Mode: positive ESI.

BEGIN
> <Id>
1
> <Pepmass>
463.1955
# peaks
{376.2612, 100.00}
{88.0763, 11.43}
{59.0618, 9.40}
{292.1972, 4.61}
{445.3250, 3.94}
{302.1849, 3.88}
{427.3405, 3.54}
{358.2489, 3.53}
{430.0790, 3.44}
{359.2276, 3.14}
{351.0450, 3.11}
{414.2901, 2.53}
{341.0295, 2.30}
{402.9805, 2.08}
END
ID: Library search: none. Candidate ion formulas, none certain: C24H32KN4OS+ (39% of fragment height). Top candidate: [M+K]+ of C24H32N4OS. Fragments with one fitting formula: 88.0763 C4H10NO+. RT = 0.8 min

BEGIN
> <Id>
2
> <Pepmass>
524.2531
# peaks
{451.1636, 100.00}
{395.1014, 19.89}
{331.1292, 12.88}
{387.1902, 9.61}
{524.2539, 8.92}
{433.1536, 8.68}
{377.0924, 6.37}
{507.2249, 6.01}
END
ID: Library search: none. No confident formula. RT = 0.9 min

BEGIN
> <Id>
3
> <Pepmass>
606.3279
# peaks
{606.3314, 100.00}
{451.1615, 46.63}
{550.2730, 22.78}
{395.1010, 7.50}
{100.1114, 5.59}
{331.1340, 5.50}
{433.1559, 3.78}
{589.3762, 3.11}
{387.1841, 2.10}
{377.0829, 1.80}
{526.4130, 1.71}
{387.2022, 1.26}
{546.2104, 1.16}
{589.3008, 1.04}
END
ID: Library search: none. Candidate ion formulas, none certain: C29H52NO10S+ (68% of fragment height). Fragments with one fitting formula: 100.1114 C6H14N+. RT = 0.9 min

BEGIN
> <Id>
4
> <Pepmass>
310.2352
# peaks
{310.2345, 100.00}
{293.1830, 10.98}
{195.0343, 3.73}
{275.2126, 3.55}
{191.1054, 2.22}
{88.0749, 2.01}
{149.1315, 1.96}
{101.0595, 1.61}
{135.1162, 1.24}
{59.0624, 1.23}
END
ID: Composition C16H33NNaO3+; not identified further. This ion alone may not settle the call. RT = 1.0 min

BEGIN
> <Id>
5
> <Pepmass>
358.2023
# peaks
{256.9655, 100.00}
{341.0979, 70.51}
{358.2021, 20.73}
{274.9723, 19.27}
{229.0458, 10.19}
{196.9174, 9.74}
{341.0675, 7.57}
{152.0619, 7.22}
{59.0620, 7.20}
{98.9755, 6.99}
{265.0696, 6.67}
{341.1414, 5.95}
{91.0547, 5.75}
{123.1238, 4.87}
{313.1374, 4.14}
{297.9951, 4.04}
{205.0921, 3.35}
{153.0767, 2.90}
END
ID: Likely metal adduct ion. RT = 1.1 min

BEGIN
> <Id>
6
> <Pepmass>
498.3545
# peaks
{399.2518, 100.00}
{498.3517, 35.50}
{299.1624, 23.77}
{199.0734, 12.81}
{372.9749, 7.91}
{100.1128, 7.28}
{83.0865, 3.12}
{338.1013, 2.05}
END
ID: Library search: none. Candidate ion formulas, none certain: C24H53NO7P+ (74% of fragment height). Fragments with one fitting formula: 100.1128 C6H14N+. RT = 1.2 min

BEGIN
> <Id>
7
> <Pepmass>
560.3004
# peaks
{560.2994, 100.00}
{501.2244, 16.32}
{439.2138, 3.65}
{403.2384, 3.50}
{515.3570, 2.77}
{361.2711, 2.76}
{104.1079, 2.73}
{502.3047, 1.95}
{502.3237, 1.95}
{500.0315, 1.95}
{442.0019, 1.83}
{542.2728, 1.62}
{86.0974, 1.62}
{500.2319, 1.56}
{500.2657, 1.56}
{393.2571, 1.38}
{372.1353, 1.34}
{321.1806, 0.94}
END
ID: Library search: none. No confident formula. Fragments with one fitting formula: 104.1079 C5H14NO+, 86.0974 C5H12N+. Commonly read as 104.1079 (choline), though other structures fit. RT = 1.4 min

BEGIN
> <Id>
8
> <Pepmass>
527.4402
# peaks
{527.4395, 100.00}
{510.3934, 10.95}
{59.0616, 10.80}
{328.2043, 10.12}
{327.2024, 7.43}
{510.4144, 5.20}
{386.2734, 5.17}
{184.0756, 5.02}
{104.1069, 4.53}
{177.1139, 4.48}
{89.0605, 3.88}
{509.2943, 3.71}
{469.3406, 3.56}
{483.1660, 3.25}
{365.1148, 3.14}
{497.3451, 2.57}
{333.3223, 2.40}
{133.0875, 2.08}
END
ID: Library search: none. No confident formula. Neutral losses: NH3 to 510.4144. Fragments with one fitting formula: 104.1069 C5H14NO+, 89.0605 C4H9O2+, 59.0616 C2H7N2+. Commonly read as 104.1069 (choline), 89.0605 (polyethylene glycol unit), though other structures fit. RT = 1.6 min

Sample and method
Organism or sample type: Homo sapiens
Material: blood plasma
Time: about 3 weeks, before tenth ECT
Method: QTOF positive mode
Clinical group: treatment-resistant depression
Treatment: electroconvulsive therapy
Data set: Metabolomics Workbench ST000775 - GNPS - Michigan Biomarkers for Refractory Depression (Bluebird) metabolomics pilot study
